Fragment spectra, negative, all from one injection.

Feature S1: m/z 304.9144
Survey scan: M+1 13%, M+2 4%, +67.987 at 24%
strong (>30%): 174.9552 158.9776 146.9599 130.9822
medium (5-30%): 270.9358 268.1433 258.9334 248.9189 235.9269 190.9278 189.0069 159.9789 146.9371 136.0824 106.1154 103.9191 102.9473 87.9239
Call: Likely inorganic or metal-containing ion. Observed at 1315 s. CE 30.

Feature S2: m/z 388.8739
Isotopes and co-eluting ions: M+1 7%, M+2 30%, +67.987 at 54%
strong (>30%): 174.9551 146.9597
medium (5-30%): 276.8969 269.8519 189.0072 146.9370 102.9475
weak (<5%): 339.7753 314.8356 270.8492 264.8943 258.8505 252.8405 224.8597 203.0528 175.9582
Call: Likely inorganic or metal-containing ion. Observed at 1316 s. CE 30.

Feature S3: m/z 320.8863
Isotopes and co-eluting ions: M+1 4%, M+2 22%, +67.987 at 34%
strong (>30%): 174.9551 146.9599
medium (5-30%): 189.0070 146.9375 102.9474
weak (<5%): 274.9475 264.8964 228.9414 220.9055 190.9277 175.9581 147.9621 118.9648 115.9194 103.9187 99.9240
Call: Likely inorganic or metal-containing ion. Observed at 1317 s. CE 30.

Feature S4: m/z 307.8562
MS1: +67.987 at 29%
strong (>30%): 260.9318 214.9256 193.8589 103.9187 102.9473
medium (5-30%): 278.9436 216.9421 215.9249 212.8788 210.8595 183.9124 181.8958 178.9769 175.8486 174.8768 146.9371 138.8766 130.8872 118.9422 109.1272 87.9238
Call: Likely inorganic or metal-containing ion. Observed at 1319 s. CE 30.

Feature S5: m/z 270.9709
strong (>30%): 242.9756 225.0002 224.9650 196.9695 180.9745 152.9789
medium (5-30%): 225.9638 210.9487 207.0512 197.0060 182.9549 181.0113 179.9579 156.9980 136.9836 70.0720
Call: Likely inorganic or metal-containing ion. Observed at 1319 s. CE 30.

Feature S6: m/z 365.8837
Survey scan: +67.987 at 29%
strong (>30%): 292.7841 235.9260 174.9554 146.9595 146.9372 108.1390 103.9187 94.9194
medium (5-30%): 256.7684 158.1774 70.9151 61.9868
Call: Likely inorganic or metal-containing ion. Observed at 1328 s. CE 30.

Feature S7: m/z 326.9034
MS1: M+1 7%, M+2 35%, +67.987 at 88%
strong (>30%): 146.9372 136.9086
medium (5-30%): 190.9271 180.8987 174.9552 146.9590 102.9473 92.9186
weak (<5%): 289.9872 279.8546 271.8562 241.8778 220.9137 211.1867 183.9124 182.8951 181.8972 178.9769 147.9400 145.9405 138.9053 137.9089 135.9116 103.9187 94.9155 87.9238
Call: Likely inorganic or metal-containing ion. Observed at 1328 s. CE 30.

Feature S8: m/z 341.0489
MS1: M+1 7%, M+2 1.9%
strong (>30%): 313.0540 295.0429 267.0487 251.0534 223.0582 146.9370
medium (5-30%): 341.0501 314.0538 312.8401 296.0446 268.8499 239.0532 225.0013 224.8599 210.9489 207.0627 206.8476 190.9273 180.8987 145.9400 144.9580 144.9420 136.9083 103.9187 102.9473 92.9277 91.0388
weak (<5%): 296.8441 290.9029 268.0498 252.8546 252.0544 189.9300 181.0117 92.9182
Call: Formula candidates: C10H17N2O7S2- 0.16. Neutral losses: CO to 313.0540, C2H2O3 to 267.0487. Observed at 1331 s. CE 30.

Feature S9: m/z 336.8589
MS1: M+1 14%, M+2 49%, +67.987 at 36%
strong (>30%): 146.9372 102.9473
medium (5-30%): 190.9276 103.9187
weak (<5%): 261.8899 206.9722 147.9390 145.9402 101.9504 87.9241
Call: Likely inorganic or metal-containing ion. Observed at 1331 s. CE 30.

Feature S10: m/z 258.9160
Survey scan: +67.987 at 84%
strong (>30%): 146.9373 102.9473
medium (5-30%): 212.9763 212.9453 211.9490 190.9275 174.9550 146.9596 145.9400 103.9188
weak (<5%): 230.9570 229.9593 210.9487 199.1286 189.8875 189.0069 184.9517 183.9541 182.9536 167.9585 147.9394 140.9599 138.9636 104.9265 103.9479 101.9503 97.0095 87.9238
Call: Likely inorganic or metal-containing ion. Observed at 1331 s. CE 30.

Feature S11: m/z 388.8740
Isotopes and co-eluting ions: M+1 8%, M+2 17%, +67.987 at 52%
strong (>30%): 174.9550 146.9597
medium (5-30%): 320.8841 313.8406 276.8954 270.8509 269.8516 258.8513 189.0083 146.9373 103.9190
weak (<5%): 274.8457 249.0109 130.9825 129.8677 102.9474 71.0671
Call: Likely inorganic or metal-containing ion. Observed at 1333 s. CE 30.

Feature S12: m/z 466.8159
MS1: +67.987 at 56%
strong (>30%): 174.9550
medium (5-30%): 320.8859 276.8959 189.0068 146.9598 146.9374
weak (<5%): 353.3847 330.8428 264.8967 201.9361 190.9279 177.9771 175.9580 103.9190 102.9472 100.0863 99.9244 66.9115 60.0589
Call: Likely inorganic or metal-containing ion. Observed at 1333 s. CE 30.

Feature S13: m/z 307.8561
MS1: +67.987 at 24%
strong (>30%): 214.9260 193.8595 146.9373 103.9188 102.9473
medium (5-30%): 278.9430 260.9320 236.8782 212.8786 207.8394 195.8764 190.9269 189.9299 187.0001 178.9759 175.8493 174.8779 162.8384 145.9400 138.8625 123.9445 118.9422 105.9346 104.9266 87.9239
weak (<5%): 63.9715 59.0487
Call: Likely inorganic or metal-containing ion. Observed at 1335 s. CE 30.

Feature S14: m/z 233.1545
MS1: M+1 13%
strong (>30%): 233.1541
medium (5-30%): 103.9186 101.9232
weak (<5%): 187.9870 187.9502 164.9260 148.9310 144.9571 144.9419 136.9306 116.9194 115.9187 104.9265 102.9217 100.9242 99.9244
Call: Likely inorganic or metal-containing ion. This scan alone may not settle the call. Observed at 1335 s. CE 30.

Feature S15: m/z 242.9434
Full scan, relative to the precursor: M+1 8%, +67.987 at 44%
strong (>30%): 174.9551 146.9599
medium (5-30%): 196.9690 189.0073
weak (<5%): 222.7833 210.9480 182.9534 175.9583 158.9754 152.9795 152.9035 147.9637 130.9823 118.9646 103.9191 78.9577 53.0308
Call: Likely inorganic or metal-containing ion. Observed at 1341 s. CE 30.

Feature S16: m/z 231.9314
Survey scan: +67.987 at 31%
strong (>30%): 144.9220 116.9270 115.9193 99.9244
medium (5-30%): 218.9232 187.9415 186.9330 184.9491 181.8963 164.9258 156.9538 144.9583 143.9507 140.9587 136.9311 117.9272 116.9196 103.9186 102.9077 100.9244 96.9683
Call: Likely inorganic or metal-containing ion. Observed at 1341 s. CE 30.

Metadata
Species named by the depositors: Reticulitermes speratus
Acquired on: Q Exactive
Run details: isolate: PKMC_MT552; tissue: Primary king midgut content; sex: male
Accession: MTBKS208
